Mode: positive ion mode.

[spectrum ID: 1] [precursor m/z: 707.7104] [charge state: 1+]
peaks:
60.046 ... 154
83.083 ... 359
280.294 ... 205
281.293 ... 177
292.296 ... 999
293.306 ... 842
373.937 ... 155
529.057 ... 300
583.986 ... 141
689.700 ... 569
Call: Best ion formula, uncertain: C46H92NO3+. The selected precursor is its M+1 isotope peak. Observed at 9.6 min.

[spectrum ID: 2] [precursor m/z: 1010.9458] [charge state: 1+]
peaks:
181.077 ... 52
264.271 ... 297
712.669 ... 51
962.915 ... 58
974.910 ... 119
975.895 ... 61
976.012 ... 58
992.934 ... 999 = C66H122NO4+ (loss of H2O)
993.128 ... 54
993.944 ... 159
Call: Best ion formula, uncertain: C66H124NO5+. Observed at 10.7 min.
Candidates for C66H123NO5 [M+H]+, with the chance of each: 4% CCCCC=CCCCCCCCC(=O)OCCCCCCCCCCCCCC=CCC=CCCCCCCCCCCCCCCCCCCCC(=O)NC(CO)C(O)C=CCCCCCCCCC; 4% CCCCCCCCC=CCCCCCCCC(=O)OCCCCCCCCCCCC=CCC=CCCCCCCCCCCCCCC(=O)NC(CO)C(O)C=CCCCCCCCCCCCCC; 4% CCCC=CCC=CCCCCCCCC(=O)OCCCCCCCCCCCCCCC=CCCCCCCCCCCCCCCCC(=O)NC(CO)C(O)C=CCCCCCCCCCCCCC; 3% CCCCCC=CCCCCCCCC(=O)OCCCCCCCCCCCC=CCC=CCCCCCCCCCCCCCCCCCCCC(=O)NC(CO)C(O)C=CCCCCCCCCCC; 3% CCCCCCC=CCCCCCCCC(=O)OCCCCCCCCCCCC=CCC=CCCCCCCCCCCCCCCCCCC(=O)NC(CO)C(O)C=CCCCCCCCCCCC; 82% none of these

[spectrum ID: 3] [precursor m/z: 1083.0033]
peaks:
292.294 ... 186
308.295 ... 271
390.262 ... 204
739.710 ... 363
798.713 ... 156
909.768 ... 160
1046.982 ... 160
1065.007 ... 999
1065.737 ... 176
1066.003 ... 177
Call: Best ion formula, uncertain: C70H132NO6+. Observed at 10.8 min.

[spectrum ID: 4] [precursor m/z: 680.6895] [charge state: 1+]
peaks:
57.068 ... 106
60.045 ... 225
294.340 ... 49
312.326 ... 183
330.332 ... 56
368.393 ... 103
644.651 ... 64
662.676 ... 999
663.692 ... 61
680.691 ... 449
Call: Neutral losses: H2O to 662.676. Candidate ion formulas, none certain: C44H90NO3+ 0.33. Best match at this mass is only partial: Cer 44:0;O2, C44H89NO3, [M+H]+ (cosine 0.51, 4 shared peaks). Observed at 9.2 min.

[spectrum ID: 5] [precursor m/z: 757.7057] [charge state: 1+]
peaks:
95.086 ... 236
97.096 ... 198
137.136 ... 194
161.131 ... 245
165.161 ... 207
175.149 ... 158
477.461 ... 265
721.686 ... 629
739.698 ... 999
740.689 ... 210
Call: Not annotated. Observed at 9.8 min.

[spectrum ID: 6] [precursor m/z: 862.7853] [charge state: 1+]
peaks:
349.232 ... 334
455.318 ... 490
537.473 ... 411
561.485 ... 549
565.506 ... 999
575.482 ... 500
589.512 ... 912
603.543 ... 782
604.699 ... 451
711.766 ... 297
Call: Composition C54H104NO6+; not identified further. Observed at 10.8 min.

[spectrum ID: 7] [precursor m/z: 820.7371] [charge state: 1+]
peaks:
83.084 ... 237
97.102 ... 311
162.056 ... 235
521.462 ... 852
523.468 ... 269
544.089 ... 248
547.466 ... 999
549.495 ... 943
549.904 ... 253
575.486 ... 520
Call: Unknown. Observed at 10.1 min.

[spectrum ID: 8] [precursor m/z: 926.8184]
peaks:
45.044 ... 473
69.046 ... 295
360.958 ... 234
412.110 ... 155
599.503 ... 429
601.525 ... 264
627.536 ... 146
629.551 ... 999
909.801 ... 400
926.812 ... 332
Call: Composition C59H108NO6+; not identified further. Observed at 10.7 min.

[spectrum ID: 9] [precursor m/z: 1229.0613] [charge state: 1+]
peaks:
280.297 ... 60
292.298 ... 252 = C20H38N+
593.350 ... 43
1030.984 ... 192 = C70H128NO3+
1031.071 ... 47
1048.992 ... 999 = C70H130NO4+
1049.995 ... 200
1050.963 ... 48
1067.005 ... 85 = C70H132NO5+
1068.034 ... 42
Call: Best ion formula, uncertain: C76H142NO10+. Observed at 10.9 min.

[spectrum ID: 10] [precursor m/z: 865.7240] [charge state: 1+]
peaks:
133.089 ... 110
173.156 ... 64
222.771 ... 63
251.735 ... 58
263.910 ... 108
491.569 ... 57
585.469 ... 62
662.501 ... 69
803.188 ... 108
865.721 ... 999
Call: Composition C54H98NaO6+; not identified further. Another ion of the same compound would help confirm this. Observed at 10.4 min.

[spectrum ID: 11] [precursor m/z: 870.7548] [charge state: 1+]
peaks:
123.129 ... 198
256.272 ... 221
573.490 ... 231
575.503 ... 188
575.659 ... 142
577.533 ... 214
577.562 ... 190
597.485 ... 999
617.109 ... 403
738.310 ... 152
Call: Best ion formula, uncertain: C55H100NO6+. Observed at 9.9 min.

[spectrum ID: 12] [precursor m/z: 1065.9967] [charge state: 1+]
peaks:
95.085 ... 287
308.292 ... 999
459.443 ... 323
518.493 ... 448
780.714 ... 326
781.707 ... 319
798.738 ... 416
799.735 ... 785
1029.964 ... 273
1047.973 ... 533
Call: No confident match or formula. Observed at 10.8 min.

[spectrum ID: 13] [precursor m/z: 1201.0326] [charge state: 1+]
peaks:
264.268 ... 175
280.293 ... 55
728.688 ... 61 = C48H90NO3+
740.739 ... 57
1002.964 ... 144
1003.985 ... 71 = C73H127+
1020.962 ... 705 = C68H126NO4+
1021.969 ... 142 = C65H129O7+
1183.018 ... 999 = C74H136NO9+ (loss of H2O)
1184.018 ... 183 = C74H137NO9+•
Call: C74H138NO10+; most likely C74H137NO10 as [M+H]+. No structure assigned. Observed at 10.6 min.

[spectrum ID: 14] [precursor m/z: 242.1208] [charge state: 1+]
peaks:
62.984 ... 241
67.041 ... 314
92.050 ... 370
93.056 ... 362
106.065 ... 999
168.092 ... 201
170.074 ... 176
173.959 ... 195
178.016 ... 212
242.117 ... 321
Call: Best ion formula, uncertain: C12H20NO2S+. Observed at 9.8 min.

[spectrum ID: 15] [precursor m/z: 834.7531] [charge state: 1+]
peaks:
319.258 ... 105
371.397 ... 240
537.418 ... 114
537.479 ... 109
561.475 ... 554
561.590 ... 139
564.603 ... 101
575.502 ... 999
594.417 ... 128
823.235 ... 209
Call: Best ion formula, uncertain: C52H100NO6+. Observed at 10.4 min.

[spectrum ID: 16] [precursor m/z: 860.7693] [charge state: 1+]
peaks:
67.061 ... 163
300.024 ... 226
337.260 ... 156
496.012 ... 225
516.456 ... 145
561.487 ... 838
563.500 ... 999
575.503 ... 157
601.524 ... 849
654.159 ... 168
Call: Composition C54H102NO6+; not identified further. Observed at 10.4 min.

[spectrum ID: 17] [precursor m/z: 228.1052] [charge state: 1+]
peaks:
48.954 ... 65
62.979 ... 65
92.050 ... 189 = C6H6N+
92.973 ... 61
93.057 ... 817 = C6H7N+•
93.092 ... 105
106.063 ... 999
106.096 ... 186
186.057 ... 305 = C8H12NO2S+ (loss of C3H6)
224.990 ... 68
Call: Best ion formula, uncertain: C11H18NO2S+. The call may need more than this one scan. Observed at 10.9 min.

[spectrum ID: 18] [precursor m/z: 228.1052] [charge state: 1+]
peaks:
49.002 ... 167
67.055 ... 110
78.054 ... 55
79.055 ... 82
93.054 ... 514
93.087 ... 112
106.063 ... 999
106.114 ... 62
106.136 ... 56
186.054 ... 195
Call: Best ion formula, uncertain: C11H18NO2S+. The call may need more than this one scan. Some main peaks are unassigned, so the spectrum may be mixed. Observed at 10.4 min.

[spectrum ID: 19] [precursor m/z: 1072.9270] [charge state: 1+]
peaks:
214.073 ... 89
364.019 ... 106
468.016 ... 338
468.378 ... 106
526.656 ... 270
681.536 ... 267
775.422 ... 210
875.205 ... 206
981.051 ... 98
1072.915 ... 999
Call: Best ion formula, uncertain: C70H122NO6+. Observed at 9.4 min.

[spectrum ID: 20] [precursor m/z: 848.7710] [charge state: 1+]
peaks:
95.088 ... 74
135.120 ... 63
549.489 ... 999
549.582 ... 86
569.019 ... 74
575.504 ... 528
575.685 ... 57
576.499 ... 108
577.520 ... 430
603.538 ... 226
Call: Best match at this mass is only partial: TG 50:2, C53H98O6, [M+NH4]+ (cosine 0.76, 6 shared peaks). Observed at 10.5 min.

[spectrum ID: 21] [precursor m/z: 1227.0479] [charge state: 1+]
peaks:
292.297 ... 140
750.575 ... 77
1017.934 ... 62 = C65H125O7+
1028.971 ... 395
1029.971 ... 84
1046.988 ... 999 = C71H130O4+•
1047.130 ... 71
1047.996 ... 253 = C71H131O4+
1064.982 ... 74
1073.687 ... 89
Call: Best ion formula, uncertain: C76H140NO10+. Observed at 10.6 min.
Candidates for C76H139NO10 [M+H]+, with the chance of each: 7% CCCCCC=CCC=CCCCCCCCCCCCC(=O)OCCCCCCCCCCCC=CCC=CCCCCCCCCCCCCCCCCCC(=O)NC(COC1OC(CO)C(O)C(O)C1O)C(O)C=CCCCCCCCCC; 7% CCCCCC=CCC=CCCCCCCCCCC(=O)OCCCCCCCCCCCC=CCC=CCCCCCCCCCCCCCCCCCCCC(=O)NC(COC1OC(CO)C(O)C(O)C1O)C(O)C=CCCCCCCCCC; 3% CCCCCCC=CCC=CCCCCCCCC(=O)OCCCCCCCCCCCC=CCC=CCCCCCCCCCCCCCCCCCCCC(=O)NC(COC1OC(CO)C(O)C(O)C1O)C(O)C=CCCCCCCCCCC; 83% none of these

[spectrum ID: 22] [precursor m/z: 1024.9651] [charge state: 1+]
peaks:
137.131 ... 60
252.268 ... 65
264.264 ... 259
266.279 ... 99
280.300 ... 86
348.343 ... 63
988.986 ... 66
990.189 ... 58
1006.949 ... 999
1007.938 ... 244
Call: Neutral losses: H2O to 1006.949. Observed at 10.9 min.

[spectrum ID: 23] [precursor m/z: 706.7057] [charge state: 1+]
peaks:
45.044 ... 90
280.317 ... 102
292.299 ... 999 = C20H38N+
293.290 ... 118
310.306 ... 127
320.319 ... 127
396.433 ... 122
450.470 ... 101
670.679 ... 266
688.691 ... 527 = C46H90NO2+ (loss of H2O)
Call: C46H92NO3+; most likely C46H91NO3 as [M+H]+. No structure assigned. Class: Sphingolipids. Observed at 9.5 min.

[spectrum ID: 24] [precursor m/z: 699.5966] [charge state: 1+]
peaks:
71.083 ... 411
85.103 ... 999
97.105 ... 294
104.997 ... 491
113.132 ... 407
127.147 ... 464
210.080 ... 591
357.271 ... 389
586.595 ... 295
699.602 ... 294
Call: No annotation. Observed at 9.9 min.

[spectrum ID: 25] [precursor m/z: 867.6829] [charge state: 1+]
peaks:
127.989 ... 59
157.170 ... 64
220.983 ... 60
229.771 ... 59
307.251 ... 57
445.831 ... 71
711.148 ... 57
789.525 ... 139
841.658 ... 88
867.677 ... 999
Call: Composition C53H96KO6+; not identified further. Another ion of the same compound would help confirm this. Observed at 10.2 min.

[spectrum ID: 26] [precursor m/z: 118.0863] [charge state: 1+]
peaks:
44.269 ... 66
44.732 ... 109
53.710 ... 84
57.248 ... 68
58.065 ... 999 = C3H8N+ (loss of C2H4O2)
58.129 ... 85
59.072 ... 162
76.265 ... 68
79.872 ... 71
89.826 ... 73
Call: Composition C5H12NO2+; not identified further. Observed at 9.3 min.

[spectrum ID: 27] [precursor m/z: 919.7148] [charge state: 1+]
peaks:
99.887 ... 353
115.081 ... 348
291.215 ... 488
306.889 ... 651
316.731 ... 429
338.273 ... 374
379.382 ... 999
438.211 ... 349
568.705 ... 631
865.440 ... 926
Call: Best ion formula, uncertain: C57H100KO6+. Another ion of the same compound would help confirm this. Observed at 10.4 min.

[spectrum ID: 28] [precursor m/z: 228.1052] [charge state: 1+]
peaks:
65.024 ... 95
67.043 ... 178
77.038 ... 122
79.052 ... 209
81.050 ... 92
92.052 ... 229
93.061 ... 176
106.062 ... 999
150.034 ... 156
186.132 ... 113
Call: Best ion formula, uncertain: C11H18NO2S+. The call may need more than this one scan. Some main peaks are unassigned, so the spectrum may be mixed. Observed at 9.4 min.

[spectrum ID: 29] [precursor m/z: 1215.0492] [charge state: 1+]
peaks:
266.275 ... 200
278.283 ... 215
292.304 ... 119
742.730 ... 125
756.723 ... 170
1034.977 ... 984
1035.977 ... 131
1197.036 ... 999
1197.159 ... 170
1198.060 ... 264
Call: Best ion formula, uncertain: C75H140NO10+. Observed at 10.8 min.

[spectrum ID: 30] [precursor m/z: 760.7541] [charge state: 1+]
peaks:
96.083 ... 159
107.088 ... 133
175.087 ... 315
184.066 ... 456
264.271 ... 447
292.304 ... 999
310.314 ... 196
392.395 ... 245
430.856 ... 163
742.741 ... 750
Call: Best ion formula, uncertain: C50H98NO3+. Some main peaks are unassigned, so the spectrum may be mixed. Observed at 10.0 min.

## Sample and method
Preparation in this study: Tissue extracted with acetonitrile:isopropanol:water (3:3:2), dried and resuspended in 50% acetonitrile; Q-TOF LC-MS/MS, positive mode.
Study design: Weanling rodents were fed a zinc-deficient, zinc-sufficient control, or zinc-replenished diet, and esophageal epithelium metabolites were profiled. The study asks how zinc status changes esophagus metabolites. This run is a pooled quality control injection.
Run type: pooled QC
Method: Q-TOF LC-MS/MS positive mode
Dataset: Metabolomics Workbench ST000330 - GNPS - Effects of Zinc on GI tract metabolites (Part 1: Esophagus)
